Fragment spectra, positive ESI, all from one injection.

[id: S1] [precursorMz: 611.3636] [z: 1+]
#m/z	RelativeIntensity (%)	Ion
443.1775	14	C28H28O3P+ (loss of C12H24)
499.2402	100	C32H36O3P+ (loss of C8H16)
500.2428	11
555.3029	26	C36H44O3P+ (loss of C4H8)
556.3062	3
ID: Best ion formula, uncertain: C40H52O3P+. Likely class: Benzene and substituted derivatives. Elutes at 16.6 min.
Structure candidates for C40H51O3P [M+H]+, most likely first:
- CC(C)(C)c1ccc(OP(Oc2ccc(-c3ccccc3)cc2)Oc2ccc(C(C)(C)C)cc2C(C)(C)C)c(C(C)(C)C)c1 (in silico): 0.10
- not listed: 0.90

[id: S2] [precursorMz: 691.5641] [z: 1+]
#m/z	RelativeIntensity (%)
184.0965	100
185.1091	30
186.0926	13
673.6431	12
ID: Reads as inorganic or metal-containing ion. This scan alone may not settle the call. Elutes at 17.2 min.

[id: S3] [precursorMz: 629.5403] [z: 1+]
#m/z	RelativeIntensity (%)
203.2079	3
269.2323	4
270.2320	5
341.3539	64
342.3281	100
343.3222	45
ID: Best ion formula, uncertain: C41H71O4+. The selected precursor is its M+2 isotope peak. Elutes at 17.2 min.

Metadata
Species: Homo sapiens
Acquired on: LTQ Velos ETD
Material: blood plasma
Method: LC-MS/MS lipidomics positive mode
Clinical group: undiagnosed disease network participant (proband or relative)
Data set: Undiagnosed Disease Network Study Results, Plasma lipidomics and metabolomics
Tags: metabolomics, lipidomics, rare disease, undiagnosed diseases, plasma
